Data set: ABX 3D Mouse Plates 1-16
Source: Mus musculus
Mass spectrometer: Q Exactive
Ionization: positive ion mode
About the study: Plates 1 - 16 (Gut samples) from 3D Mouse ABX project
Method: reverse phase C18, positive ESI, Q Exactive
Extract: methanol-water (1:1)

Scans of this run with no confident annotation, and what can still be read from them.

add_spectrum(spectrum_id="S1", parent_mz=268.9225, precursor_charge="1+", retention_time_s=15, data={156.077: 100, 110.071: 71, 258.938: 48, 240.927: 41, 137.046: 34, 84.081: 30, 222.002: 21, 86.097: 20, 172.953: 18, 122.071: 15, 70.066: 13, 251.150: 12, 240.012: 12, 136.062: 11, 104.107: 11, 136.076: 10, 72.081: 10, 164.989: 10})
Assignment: Neutral losses: CO to 240.927.

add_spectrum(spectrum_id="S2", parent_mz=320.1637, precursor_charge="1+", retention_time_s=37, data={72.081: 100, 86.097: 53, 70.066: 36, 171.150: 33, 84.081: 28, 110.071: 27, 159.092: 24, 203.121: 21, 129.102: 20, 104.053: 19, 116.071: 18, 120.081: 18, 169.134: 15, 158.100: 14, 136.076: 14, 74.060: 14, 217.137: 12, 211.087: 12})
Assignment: Formula candidates: C13H26N3O4S+ (score 0.47, explains 97%); C21H22NO2+ (score 0.24, explains 51%). Low-mass fragments fit 171.150 C9H19N2O+, 169.134 C9H17N2O+, 159.092 C10H11N2+, 129.102 C6H13N2O+, 120.081 C8H10N+, 116.071 C5H10NO2+, 110.071 C5H8N3+, 86.097 C5H12N+, 84.081 C5H10N+, 74.060 C3H8NO+, 72.081 C4H10N+, 70.066 C4H8N+. Commonly read as 159.092 (tryptophan immonium), 120.081 (phenylalanine immonium), 110.071 (histidine immonium), though other structures fit.

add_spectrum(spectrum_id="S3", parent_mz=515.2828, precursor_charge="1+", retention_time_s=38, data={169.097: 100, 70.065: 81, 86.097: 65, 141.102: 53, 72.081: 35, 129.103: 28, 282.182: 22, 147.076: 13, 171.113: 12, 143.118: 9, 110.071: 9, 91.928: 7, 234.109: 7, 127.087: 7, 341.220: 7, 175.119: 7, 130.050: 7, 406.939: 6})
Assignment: Likely formula C22H38N6O8 ([M+H]+, ion C22H39N6O8+). Class: Polypeptides. This scan alone may not settle the call. (p = 0.90).
Peaks: 70.065: C4H8N+ | 72.081: C4H10N+ | 86.097: C5H12N+ | 110.071: C5H8N3+ | 127.087: C6H11N2O+ | 129.103: C6H13N2O+ | 130.050: C5H8NO3+ | 141.102: C7H13N2O+ | 143.118: C7H15N2O+ | 147.076: C5H11N2O3+ | 169.097: C8H13N2O2+ | 171.113: C8H15N2O2+ | 175.119: C6H15N4O2+ | 234.109: C8H16N3O5+ | 282.182: C14H24N3O3+
Candidates for C22H38N6O8 [M+H]+, with the chance of each: CC(C)CC(NC(=O)C(C)NC(=O)C1CCCN1)C(=O)NC(CO)C(=O)NC(CCC(N)=O)C(=O)O (in silico) 0.12 | something else 0.88

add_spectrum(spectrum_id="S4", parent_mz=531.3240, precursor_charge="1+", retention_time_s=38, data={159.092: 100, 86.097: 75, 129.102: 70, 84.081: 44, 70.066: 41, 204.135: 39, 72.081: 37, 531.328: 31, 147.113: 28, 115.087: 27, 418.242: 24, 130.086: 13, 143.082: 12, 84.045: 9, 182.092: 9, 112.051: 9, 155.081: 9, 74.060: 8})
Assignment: Likely formula C22H42N8O7 ([M+H]+, ion C22H43N8O7+). This scan alone may not settle the call. (p = 0.87).
Peaks: 70.066: C4H8N+ | 72.081: C4H10N+ | 74.060: C3H8NO+ | 84.045: C4H6NO+ | 84.081: C5H10N+ | 86.097: C5H12N+ | 112.051: C4H6N3O+ | 115.087: C5H11N2O+ | 129.102: C6H13N2O+ | 130.086: C6H12NO2+ | 143.082: C6H11N2O2+ | 147.113: C6H15N2O2+ | 155.081: C7H11N2O2+ | 159.092: C10H11N2+ | 182.092: C8H12N3O2+ | 204.135: C8H18N3O3+ | 418.242: C16H32N7O6+ | 531.328: C22H43N8O7+ (precursor)

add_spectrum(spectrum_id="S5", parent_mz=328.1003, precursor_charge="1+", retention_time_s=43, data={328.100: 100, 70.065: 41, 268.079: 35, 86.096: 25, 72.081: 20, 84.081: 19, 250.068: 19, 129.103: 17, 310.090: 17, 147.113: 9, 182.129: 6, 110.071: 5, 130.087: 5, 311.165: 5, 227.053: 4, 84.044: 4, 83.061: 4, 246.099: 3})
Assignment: Neutral losses: H2O to 310.090, C2H4O2 to 268.079. Low-mass fragments fit 147.113 C6H15N2O2+, 130.087 C6H12NO2+, 110.071 C5H8N3+, 86.096 C5H12N+, 84.081 C5H10N+, 84.044 C4H6NO+, 83.061 C4H7N2+, 72.081 C4H10N+, 70.065 C4H8N+. Commonly read as 86.096 (leucine or isoleucine immonium), 84.081 (lysine or pipecolate immonium), 70.065 (proline immonium), though other structures fit.

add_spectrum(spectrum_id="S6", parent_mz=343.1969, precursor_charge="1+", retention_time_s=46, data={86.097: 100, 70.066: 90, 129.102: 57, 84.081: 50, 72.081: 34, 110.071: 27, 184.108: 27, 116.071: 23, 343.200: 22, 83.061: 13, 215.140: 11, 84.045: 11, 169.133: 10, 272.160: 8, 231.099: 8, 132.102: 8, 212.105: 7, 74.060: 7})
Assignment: Likely formula C15H26N4O5 ([M+H]+, ion C15H27N4O5+). This scan alone may not settle the call. (p = 0.92).
Peaks: 70.066: C4H8N+ | 72.081: C4H10N+ | 74.060: C3H8NO+ | 83.061: C4H7N2+ | 84.045: C4H6NO+ | 84.081: C5H10N+ | 86.097: C5H12N+ | 110.071: C5H8N3+ | 116.071: C5H10NO2+ | 129.102: C6H13N2O+ | 132.102: C6H14NO2+ | 169.133: C9H17N2O+ | 184.108: C8H14N3O2+ | 215.140: C10H19N2O3+ | 272.160: C12H22N3O4+ (C3H5NO lost) | 343.200: C15H27N4O5+ (precursor)
Candidates for C15H26N4O5 [M+H]+, with the chance of each: Leu-Asn-Pro, CC(C)CC(N)C(=O)NC(CC(N)=O)C(=O)N1CCCC1C(=O)O 0.17 | something else 0.83

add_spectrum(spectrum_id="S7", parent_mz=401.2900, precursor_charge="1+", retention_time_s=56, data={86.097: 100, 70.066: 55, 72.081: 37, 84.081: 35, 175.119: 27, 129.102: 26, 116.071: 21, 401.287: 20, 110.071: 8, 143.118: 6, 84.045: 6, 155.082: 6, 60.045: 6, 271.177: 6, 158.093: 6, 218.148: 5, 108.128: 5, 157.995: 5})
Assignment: Formula candidates: C23H37N4O2+ (score 0.37, explains 84%). Low-mass fragments fit 129.102 C6H13N2O+, 116.071 C5H10NO2+, 110.071 C5H8N3+, 86.097 C5H12N+, 84.081 C5H10N+, 84.045 C4H6NO+, 72.081 C4H10N+, 70.066 C4H8N+, 60.045 C2H6NO+. Commonly read as 86.097 (leucine or isoleucine immonium), 84.081 (lysine or pipecolate immonium), 70.066 (proline immonium), though other structures fit.

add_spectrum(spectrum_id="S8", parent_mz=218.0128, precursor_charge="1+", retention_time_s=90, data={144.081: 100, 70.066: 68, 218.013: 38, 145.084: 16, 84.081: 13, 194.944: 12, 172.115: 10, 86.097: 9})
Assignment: No annotation.

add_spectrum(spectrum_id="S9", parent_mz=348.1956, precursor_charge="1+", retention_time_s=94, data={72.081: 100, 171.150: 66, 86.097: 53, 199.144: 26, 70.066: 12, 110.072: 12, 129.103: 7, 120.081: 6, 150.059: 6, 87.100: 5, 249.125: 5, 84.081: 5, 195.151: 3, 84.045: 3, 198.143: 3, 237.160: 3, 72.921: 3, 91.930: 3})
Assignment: Tentatively Val-Val-Met, CSCCC(NC(=O)C(NC(=O)C(N)C(C)C)C(C)C)C(=O)O or a related isomer (C15H29N3O4S, [M+H]+). (p = 0.54).
Peaks: 70.066: C4H8N+ | 72.081: C4H10N+ | 84.081: C5H10N+ | 86.097: C5H12N+ | 110.072: C5H8N3+ | 120.081: C8H10N+ | 129.103: C6H13N2O+ | 150.059: C5H12NO2S+ | 171.150: C9H19N2O+ | 199.144: C10H19N2O2+
Candidates for C15H29N3O4S [M+H]+, with the chance of each: Val-Val-Met, CSCCC(NC(=O)C(NC(=O)C(N)C(C)C)C(C)C)C(=O)O 0.54 | something else 0.46

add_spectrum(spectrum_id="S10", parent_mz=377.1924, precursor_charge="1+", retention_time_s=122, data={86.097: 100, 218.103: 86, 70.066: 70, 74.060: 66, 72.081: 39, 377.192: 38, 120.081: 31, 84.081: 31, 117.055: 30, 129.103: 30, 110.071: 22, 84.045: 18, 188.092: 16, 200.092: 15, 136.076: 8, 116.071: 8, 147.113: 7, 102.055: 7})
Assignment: Likely formula C16H28N2O8 ([M+H]+, ion C16H29N2O8+). This scan alone may not settle the call. (p = 0.75).
Peaks: 70.066: C4H8N+ | 72.081: C4H10N+ | 74.060: C3H8NO+ | 84.045: C4H6NO+ | 84.081: C5H10N+ | 86.097: C5H12N+ | 102.055: C4H8NO2+ | 116.071: C5H10NO2+ | 117.055: C5H9O3+ | 120.081: C8H10N+ | 129.103: C6H13N2O+ | 136.076: C8H10NO+ | 147.113: C6H15N2O2+ | 188.092: C8H14NO4+ | 200.092: C9H14NO4+ | 218.103: C9H16NO5+ | 377.192: C16H29N2O8+ (precursor)

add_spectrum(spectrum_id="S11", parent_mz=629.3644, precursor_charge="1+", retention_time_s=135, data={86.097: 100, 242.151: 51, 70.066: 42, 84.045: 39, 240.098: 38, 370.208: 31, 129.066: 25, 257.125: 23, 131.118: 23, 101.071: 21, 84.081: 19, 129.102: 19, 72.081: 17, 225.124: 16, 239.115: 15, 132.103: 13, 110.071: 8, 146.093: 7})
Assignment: Likely formula C27H48N8O9 ([M+H]+, ion C27H49N8O9+). Class: Polypeptides. (p = 0.87).
Peaks: 70.066: C4H8N+ | 72.081: C4H10N+ | 84.045: C4H6NO+ | 84.081: C5H10N+ | 86.097: C5H12N+ | 101.071: C4H9N2O+ | 110.071: C5H8N3+ | 129.066: C5H9N2O2+ | 129.102: C6H13N2O+ | 131.118: C6H15N2O+ | 132.103: C6H14NO2+ | 146.093: C5H12N3O2+ | 225.124: C11H17N2O3+ | 239.115: C10H15N4O3+ | 240.098: C10H14N3O4+ | 242.151: C11H20N3O3+

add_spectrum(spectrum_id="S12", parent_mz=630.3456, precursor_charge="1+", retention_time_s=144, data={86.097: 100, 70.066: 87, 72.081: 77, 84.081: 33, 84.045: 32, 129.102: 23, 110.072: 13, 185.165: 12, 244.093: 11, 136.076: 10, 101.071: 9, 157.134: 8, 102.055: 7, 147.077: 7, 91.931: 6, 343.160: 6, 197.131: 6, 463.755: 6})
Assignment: Low-mass fragments fit 157.134 C8H17N2O+, 147.077 C5H11N2O3+, 136.076 C8H10NO+, 129.102 C6H13N2O+, 102.055 C4H8NO2+, 101.071 C4H9N2O+, 86.097 C5H12N+, 84.081 C5H10N+, 84.045 C4H6NO+, 72.081 C4H10N+, 70.066 C4H8N+. Commonly read as 86.097 (leucine or isoleucine immonium), 84.081 (lysine or pipecolate immonium), 84.045 (glutamate or glutamine fragment), though other structures fit.

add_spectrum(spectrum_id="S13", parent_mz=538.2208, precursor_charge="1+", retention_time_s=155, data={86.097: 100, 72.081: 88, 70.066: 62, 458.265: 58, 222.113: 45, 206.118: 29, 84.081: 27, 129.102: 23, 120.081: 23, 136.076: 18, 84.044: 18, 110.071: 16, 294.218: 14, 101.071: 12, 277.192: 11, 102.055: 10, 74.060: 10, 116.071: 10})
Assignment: Best ion formula, uncertain: C25H36N3O8S+. (p = 0.65).
Peaks: 70.066: C4H8N+ | 72.081: C4H10N+ | 74.060: C3H8NO+ | 84.044: C4H6NO+ | 84.081: C5H10N+ | 86.097: C5H12N+ | 101.071: C4H9N2O+ | 102.055: C4H8NO2+ | 110.071: C5H8N3+ | 116.071: C5H10NO2+ | 120.081: C8H10N+ | 129.102: C6H13N2O+ | 136.076: C8H10NO+ | 206.118: C12H16NO2+ | 222.113: C12H16NO3+ | 277.192: C16H25N2O2+ | 294.218: C16H28N3O2+ | 458.265: C25H36N3O5+ (SO3 lost)

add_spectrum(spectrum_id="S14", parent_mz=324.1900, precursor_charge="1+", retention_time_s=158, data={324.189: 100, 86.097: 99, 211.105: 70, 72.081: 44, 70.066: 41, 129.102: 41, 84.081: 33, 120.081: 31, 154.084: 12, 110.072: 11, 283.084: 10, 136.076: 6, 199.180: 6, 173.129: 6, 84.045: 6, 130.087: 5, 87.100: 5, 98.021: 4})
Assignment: Likely formula C14H27N3O4 ([M+Na]+, ion C14H27N3NaO4+). (p = 0.79).
Peaks: 70.066: C4H8N+ | 72.081: C4H10N+ | 84.045: C4H6NO+ | 84.081: C5H10N+ | 86.097: C5H12N+ | 98.021: C2H5NNaO2+ | 110.072: C5H8N3+ | 120.081: C8H10N+ | 129.102: C6H13N2O+ | 130.087: C6H12NO2+ | 136.076: C8H10NO+ | 154.084: C6H13NNaO2+ | 173.129: C8H17N2O2+ | 199.180: C11H23N2O+ | 211.105: C8H16N2NaO3+ | 324.189: C14H27N3NaO4+ (precursor)

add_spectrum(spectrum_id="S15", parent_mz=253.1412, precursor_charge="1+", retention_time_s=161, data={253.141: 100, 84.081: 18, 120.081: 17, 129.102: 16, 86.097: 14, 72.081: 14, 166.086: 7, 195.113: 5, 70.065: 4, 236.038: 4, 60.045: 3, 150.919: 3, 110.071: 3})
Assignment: Formula candidates: C10H17N6O2+ (score 0.11, explains 89%). Low-mass fragments fit 129.102 C6H13N2O+, 120.081 C8H10N+, 110.071 C5H8N3+, 86.097 C5H12N+, 84.081 C5H10N+, 72.081 C4H10N+, 70.065 C4H8N+, 60.045 C2H6NO+. Commonly read as 120.081 (phenylalanine immonium), 86.097 (leucine or isoleucine immonium), 84.081 (lysine or pipecolate immonium), though other structures fit.

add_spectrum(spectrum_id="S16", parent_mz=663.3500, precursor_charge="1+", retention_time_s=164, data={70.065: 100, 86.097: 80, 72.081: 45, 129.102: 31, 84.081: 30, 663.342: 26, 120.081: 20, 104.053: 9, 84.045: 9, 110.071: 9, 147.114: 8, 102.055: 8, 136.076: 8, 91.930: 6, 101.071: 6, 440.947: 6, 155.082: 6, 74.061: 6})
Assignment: Best ion formula, uncertain: C31H48N7O9+. What was isolated is the M+1 isotope of that ion. (p = 0.53)

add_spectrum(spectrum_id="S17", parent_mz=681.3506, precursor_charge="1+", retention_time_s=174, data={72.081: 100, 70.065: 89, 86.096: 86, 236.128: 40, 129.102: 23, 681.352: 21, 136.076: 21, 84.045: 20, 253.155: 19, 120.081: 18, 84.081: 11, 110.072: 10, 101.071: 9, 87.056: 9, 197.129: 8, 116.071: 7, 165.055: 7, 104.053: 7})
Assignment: Low-mass fragments fit 136.076 C8H10NO+, 129.102 C6H13N2O+, 120.081 C8H10N+, 116.071 C5H10NO2+, 101.071 C4H9N2O+, 87.056 C3H7N2O+, 86.096 C5H12N+, 84.081 C5H10N+, 84.045 C4H6NO+, 72.081 C4H10N+, 70.065 C4H8N+. Commonly read as 136.076 (tyrosine immonium), 120.081 (phenylalanine immonium), 86.096 (leucine or isoleucine immonium), though other structures fit.

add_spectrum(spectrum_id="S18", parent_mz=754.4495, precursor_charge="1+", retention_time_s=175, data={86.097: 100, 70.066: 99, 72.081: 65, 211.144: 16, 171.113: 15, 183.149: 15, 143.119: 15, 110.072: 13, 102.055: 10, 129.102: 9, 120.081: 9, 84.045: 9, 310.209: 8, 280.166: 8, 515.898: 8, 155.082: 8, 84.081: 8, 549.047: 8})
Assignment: Low-mass fragments fit 155.082 C7H11N2O2+, 143.119 C7H15N2O+, 120.081 C8H10N+, 102.055 C4H8NO2+, 86.097 C5H12N+, 84.081 C5H10N+, 84.045 C4H6NO+, 72.081 C4H10N+, 70.066 C4H8N+. Commonly read as 86.097 (leucine or isoleucine immonium), 70.066 (proline immonium), though other structures fit.

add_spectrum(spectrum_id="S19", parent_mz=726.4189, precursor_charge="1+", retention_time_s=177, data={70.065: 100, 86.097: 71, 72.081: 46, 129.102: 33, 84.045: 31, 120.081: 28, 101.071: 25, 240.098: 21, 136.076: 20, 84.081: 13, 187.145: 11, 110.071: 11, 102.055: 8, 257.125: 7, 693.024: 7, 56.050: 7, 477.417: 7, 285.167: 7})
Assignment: Low-mass fragments fit 136.076 C8H10NO+, 129.102 C6H13N2O+, 120.081 C8H10N+, 110.071 C5H8N3+, 102.055 C4H8NO2+, 101.071 C4H9N2O+, 86.097 C5H12N+, 84.081 C5H10N+, 84.045 C4H6NO+, 72.081 C4H10N+, 70.065 C4H8N+, 56.050 C3H6N+. Commonly read as 136.076 (tyrosine immonium), 120.081 (phenylalanine immonium), 86.097 (leucine or isoleucine immonium), though other structures fit.

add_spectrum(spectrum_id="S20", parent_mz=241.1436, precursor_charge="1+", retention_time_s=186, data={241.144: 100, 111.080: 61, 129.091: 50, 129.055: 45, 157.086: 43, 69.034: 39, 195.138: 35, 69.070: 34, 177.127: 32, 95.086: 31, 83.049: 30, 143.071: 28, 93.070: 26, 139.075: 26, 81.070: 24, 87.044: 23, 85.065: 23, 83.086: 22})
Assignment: Neutral losses: CH2O2 to 195.138, CH2O2 + H2O to 177.127, C6H10O4 to 95.086. Low-mass fragments fit 157.086 C8H13O3+, 143.071 C7H11O3+, 129.055 C6H9O3+, 95.086 C7H11+, 93.070 C7H9+, 87.044 C4H7O2+, 85.065 C5H9O+, 83.086 C6H11+, 83.049 C5H7O+, 81.070 C6H9+, 69.070 C5H9+, 69.034 C4H5O+.

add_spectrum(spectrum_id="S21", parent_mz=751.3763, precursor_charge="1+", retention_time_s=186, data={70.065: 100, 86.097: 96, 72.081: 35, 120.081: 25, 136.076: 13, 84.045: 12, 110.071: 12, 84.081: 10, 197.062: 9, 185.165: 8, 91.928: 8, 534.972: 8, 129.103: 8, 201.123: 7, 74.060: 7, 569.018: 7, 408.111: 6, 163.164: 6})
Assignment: Low-mass fragments fit 136.076 C8H10NO+, 129.103 C6H13N2O+, 120.081 C8H10N+, 110.071 C5H8N3+, 86.097 C5H12N+, 84.081 C5H10N+, 84.045 C4H6NO+, 74.060 C3H8NO+, 72.081 C4H10N+, 70.065 C4H8N+. Commonly read as 120.081 (phenylalanine immonium), 86.097 (leucine or isoleucine immonium), 70.065 (proline immonium), though other structures fit.

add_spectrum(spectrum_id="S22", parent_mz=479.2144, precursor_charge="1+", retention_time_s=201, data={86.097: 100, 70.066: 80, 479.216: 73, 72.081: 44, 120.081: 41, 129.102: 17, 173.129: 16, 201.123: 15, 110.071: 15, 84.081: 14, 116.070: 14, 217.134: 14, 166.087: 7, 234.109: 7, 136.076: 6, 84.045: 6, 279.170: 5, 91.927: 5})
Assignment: Low-mass fragments fit 173.129 C8H17N2O2+, 166.087 C9H12NO2+, 120.081 C8H10N+, 116.070 C5H10NO2+, 110.071 C5H8N3+, 86.097 C5H12N+, 84.081 C5H10N+, 84.045 C4H6NO+, 72.081 C4H10N+, 70.066 C4H8N+. Commonly read as 120.081 (phenylalanine immonium), 86.097 (leucine or isoleucine immonium), 70.066 (proline immonium), though other structures fit.

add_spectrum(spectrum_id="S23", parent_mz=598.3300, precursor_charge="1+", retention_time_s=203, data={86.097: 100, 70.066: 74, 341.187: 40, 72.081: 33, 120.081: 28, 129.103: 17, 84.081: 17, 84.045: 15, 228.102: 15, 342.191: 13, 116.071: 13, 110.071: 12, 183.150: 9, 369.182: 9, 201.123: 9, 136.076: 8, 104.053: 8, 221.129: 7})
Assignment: Best ion formula, uncertain: C25H44N9O8+. The call may need more than this one scan. (p = 0.63).
Peaks: 70.066: C4H8N+ | 72.081: C4H10N+ | 84.045: C4H6NO+ | 84.081: C5H10N+ | 86.097: C5H12N+ | 110.071: C5H8N3+ | 116.071: C5H10NO2+ | 120.081: C8H10N+ | 129.103: C6H13N2O+ | 136.076: C8H10NO+ | 183.150: C10H19N2O+ | 201.123: C9H17N2O3+ | 221.129: C12H17N2O2+ | 228.102: C14H14NO2+ | 341.187: C20H25N2O3+

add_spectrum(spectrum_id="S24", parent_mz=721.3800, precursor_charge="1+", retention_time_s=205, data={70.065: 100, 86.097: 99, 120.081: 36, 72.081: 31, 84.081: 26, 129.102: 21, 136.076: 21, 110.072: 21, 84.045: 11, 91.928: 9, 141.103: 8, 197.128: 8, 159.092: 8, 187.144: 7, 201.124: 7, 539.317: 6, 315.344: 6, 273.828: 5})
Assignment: Low-mass fragments fit 159.092 C10H11N2+, 141.103 C7H13N2O+, 136.076 C8H10NO+, 129.102 C6H13N2O+, 120.081 C8H10N+, 86.097 C5H12N+, 84.081 C5H10N+, 84.045 C4H6NO+, 72.081 C4H10N+, 70.065 C4H8N+. Commonly read as 136.076 (tyrosine immonium), 120.081 (phenylalanine immonium), 86.097 (leucine or isoleucine immonium), though other structures fit.

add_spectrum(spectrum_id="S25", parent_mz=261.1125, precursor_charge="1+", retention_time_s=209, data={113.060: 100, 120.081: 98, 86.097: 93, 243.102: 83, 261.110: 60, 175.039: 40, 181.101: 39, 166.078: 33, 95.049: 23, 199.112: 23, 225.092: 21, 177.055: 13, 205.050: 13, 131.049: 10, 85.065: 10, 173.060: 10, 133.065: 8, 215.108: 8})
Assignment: Neutral losses: H2O to 243.102, 2 H2O to 225.092, C4H8 to 205.050. Low-mass fragments fit 120.081 C8H10N+, 113.060 C6H9O2+, 95.049 C6H7O+, 86.097 C5H12N+, 85.065 C5H9O+. Commonly read as 120.081 (phenylalanine immonium), 86.097 (leucine or isoleucine immonium), though other structures fit.
